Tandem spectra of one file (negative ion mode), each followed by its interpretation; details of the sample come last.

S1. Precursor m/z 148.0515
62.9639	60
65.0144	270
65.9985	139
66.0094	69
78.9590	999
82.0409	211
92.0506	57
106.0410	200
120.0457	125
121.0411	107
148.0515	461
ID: C7H6N3O-; most likely C7H7N3O as [M-H]-. No structure assigned. RT = 172 s Energy setting: 40.

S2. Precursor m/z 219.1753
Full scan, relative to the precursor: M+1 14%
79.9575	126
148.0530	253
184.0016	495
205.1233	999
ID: Tentative composition C15H23O-. Some main peaks are unassigned, so the spectrum may be mixed. RT = 172 s Energy setting: 40.

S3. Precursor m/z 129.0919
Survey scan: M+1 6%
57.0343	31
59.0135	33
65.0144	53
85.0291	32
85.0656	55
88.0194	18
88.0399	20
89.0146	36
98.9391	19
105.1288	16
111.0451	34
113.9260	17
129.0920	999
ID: C7H13O2-; most likely C7H14O2 as [M-H]-. No structure assigned. RT = 173 s Energy setting: 40.

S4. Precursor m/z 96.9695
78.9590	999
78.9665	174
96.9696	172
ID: Tentative composition H2O4P-. May be an in-source fragment. RT = 173 s Energy setting: 40.
Fragment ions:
- 78.9590: O3P- loss of H2O
- 96.9696: H2O4P- (precursor)

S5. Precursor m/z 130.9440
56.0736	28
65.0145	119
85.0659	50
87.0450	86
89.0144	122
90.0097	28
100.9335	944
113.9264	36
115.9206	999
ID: Reads as inorganic or metal-containing ion. RT = 173 s Energy setting: 40.

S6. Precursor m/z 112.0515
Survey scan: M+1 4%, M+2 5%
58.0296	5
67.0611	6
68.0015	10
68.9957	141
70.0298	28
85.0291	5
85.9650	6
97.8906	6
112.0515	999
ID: Tentative composition C4H6N3O-. The call may need more than this one scan. RT = 173 s Energy setting: 40.

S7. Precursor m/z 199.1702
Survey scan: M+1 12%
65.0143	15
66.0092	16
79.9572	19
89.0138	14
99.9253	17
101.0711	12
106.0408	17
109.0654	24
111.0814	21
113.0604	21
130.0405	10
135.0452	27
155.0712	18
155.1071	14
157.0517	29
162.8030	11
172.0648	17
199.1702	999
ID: The ion is C12H23O2-. RT = 173 s Energy setting: 40.

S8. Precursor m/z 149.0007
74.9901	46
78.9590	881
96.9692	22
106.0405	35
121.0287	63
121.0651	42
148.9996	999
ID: Ranked ion formulas (unconfirmed): C4H6O4P- (56% of fragment height). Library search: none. RT = 173 s Energy setting: 40.

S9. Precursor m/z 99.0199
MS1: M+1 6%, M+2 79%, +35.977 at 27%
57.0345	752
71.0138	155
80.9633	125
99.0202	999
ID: The ion is C3H3N2O2-. RT = 174 s Energy setting: 40.

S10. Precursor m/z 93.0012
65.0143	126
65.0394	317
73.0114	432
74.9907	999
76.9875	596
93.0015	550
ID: Precursor loses H2O to 74.9907. Formula: undetermined. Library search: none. The spectrum may be mixed. RT = 175 s Energy setting: 40.

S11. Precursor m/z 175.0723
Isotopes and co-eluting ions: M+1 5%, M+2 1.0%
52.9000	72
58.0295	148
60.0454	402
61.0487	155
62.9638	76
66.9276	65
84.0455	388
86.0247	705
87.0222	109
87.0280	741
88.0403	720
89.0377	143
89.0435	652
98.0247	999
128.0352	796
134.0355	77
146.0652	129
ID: C6H11N2O4-; most likely C6H12N2O4 as [M-H]-. No structure assigned. RT = 179 s Energy setting: 40.
Fragment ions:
- 58.0295: C2H4NO-
- 60.0454: C2H6NO-
- 84.0455: C4H6NO- loss of C2H5NO3
- 86.0247: C3H4NO2- loss of C3H7NO2
- 88.0403: C3H6NO2- loss of C3H5NO2
- 98.0247: C4H4NO2- loss of C2H7NO2
- 128.0352: C5H6NO3- loss of CH5NO

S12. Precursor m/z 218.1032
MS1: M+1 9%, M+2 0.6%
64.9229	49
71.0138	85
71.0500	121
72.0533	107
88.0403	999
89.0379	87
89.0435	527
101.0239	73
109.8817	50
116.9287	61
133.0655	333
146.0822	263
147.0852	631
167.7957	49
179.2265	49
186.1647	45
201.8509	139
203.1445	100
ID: Tentatively pantothenic acid, CC(C)(CO)C(O)C(=O)NCCC(=O)O or a related isomer (C9H17NO5, [M-H]-). RT = 180 s Energy setting: 40.

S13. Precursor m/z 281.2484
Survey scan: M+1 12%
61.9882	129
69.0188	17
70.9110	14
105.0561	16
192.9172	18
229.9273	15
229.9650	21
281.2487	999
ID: Tentative composition C18H33O2-. RT = 181 s Energy setting: 40.

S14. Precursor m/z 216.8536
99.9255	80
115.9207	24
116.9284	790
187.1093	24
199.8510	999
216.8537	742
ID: Reads as inorganic or metal-containing ion. RT = 181 s Energy setting: 40.

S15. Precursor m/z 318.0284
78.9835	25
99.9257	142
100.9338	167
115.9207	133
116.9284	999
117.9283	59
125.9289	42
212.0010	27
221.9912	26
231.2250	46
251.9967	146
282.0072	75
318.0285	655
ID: Reads as inorganic or metal-containing ion. RT = 181 s Energy setting: 40.

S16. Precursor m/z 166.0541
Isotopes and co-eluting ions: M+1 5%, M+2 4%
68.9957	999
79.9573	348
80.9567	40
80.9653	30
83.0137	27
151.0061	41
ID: Tentative composition C5H12NO3S-. A better scan would help confirm this. Some main peaks are unassigned, so the spectrum may be mixed. RT = 181 s Energy setting: 40.

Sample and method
Instrument: Thermo Q Exactive HF-X Orbitrap
Method: data-dependent MS/MS, negative mode
Run type: pooled QC
Sample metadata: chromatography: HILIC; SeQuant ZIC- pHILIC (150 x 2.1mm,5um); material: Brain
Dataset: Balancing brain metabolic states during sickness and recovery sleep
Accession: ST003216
